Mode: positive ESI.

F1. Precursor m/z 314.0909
53.039 5 C4H5+
55.028 4 C2H3N2+
55.934 6
56.037 9
56.942 5
57.988 8
60.988 2
61.010 10 C2H5S+
65.038 4
69.034 13 C4H5O+
73.011 13 C3H5S+
78.031 7
79.020 7
92.023 55 C4H2N3+
92.050 6 C6H6N+
93.027 4
94.040 7 C4H4N3+
97.028 8 C5H5O2+
98.029 10
98.987 4
103.054 14 C8H7+
109.053 14
119.034 100
120.039 34
131.045 13 C4H7N2O3+
136.063 22
148.058 5
150.063 11
165.055 5
178.082 4 C5H12N3O4+
239.083 9
-> Ion C11H16N5O4S+, likely [M+H]+ of C11H15N5O4S; structure open. This scan alone may not settle the call. It comes off at 0.4 min.
Candidates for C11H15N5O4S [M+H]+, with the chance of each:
5'-Deoxy-5'-(methylsulfinyl)adenosine, C[S+]([O-])CC1OC(n2cnc3c(N)ncnc32)C(O)C1O 0.19
something else 0.81

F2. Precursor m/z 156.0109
50.014 4
51.023 100 C4H3+
52.017 5 C3H2N+
52.031 5
55.972 2
56.980 39 C2HS+ loss of C4H5NO2
58.972 6
59.035 11
62.016 9
63.022 5 C5H3+ loss of CH3NO2S
64.030 2
74.013 5
75.023 7
76.031 27
77.038 25 C6H5+ loss of HNO2S
78.035 8
102.043 5
103.042 9
128.049 3
139.902 6
-> Ion formula probably C6H6NO2S+. This scan alone may not settle the call. It comes off at 0.7 min.

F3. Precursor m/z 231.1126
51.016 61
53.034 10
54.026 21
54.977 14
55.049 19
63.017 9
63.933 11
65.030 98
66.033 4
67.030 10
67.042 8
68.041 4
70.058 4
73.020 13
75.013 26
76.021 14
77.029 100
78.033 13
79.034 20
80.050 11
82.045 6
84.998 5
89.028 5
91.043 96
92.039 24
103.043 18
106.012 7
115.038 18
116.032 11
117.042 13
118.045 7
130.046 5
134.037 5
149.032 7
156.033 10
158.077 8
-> Small ions: 80.050 C5H6N+, 67.030 C3H3N2+. No formula scored well. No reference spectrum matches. It comes off at 0.9 min.

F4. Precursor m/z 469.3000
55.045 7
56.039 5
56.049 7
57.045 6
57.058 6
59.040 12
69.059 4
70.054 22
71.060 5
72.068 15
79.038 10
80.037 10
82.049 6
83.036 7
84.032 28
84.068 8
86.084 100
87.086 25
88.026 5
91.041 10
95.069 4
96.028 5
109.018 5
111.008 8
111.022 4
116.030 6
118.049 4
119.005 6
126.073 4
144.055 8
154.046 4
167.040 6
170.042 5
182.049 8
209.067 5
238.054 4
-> Small ions: 111.008 C5H3O3+, 79.038 C2H7O3+, 57.045 C2H5N2+, 56.049 C3H6N+. No formula scored well. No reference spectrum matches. It comes off at 1.5 min.

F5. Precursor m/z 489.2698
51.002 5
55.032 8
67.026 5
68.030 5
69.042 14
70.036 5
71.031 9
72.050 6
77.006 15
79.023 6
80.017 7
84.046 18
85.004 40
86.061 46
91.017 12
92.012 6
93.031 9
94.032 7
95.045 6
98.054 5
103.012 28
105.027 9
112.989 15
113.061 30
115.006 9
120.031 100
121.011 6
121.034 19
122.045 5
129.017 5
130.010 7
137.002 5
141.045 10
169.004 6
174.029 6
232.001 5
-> Small ions: 113.061 C6H9O2+, 86.061 C4H8NO+. No formula scored well. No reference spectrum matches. It comes off at 1.6 min.

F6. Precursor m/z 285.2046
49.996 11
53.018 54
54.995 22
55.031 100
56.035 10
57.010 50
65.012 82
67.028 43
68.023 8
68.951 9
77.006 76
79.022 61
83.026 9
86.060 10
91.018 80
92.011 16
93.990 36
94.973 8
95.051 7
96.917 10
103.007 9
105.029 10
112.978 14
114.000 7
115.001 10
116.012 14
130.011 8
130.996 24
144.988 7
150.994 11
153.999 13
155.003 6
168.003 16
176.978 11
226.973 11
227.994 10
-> Small ions: 115.001 C4H3O4+, 68.023 C2H2N3+, 67.028 C3H3N2+. No formula scored well. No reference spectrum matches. It comes off at 1.6 min.

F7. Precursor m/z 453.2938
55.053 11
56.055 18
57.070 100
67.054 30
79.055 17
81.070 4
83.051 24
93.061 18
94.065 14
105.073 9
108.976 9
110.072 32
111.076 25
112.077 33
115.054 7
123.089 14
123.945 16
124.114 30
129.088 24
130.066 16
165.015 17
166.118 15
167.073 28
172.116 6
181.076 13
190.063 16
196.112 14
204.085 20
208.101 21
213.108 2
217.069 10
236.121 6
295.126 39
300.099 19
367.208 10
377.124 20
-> Ion formula probably C27H42NaO4+. Another ion of the same compound would help confirm this. Some main peaks are unassigned, so the spectrum may be mixed. It comes off at 2.2 min.

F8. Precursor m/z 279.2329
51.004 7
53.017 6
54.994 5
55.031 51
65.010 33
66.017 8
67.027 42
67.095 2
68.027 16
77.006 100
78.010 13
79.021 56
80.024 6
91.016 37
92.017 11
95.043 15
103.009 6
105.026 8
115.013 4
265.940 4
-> Ion formula probably C18H31O2+. This scan alone may not settle the call. Some main peaks are unassigned, so the spectrum may be mixed. It comes off at 2.4 min.

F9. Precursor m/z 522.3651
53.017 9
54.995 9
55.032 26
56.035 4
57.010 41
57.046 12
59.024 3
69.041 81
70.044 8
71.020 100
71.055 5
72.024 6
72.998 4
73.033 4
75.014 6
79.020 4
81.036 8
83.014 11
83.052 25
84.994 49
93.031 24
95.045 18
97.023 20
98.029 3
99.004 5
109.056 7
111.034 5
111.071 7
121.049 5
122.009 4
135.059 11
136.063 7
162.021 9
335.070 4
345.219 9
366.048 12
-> Ion formula probably C26H52NO9+. This scan alone may not settle the call. Some main peaks are unassigned, so the spectrum may be mixed. It comes off at 2.4 min.

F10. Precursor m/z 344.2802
55.019 12
55.054 100 C4H7+
56.011 4
56.058 7
57.071 11
67.054 3
68.059 2
69.069 16 C5H9+
77.039 9 C6H5+
79.056 11
81.070 12 C6H9+
87.102 5
91.052 9 C7H7+
93.069 7 C7H9+
95.089 5
97.065 3
105.070 2
106.067 7
108.986 7
116.054 3
117.054 2
119.073 9
120.024 6
130.064 8 C9H8N+
144.083 12
145.090 4
156.082 3
158.097 2
174.954 2
181.073 4
256.107 3
272.141 2
273.131 2
-> Ion formula probably C19H38NO4+. It comes off at 2.4 min.

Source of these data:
Species: Antarctic bacteria
Mass spectrometer: Agilent QTOF
Dataset: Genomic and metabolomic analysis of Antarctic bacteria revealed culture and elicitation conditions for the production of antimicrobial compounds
Tags: Metabolome, Antarctic, Bacteria
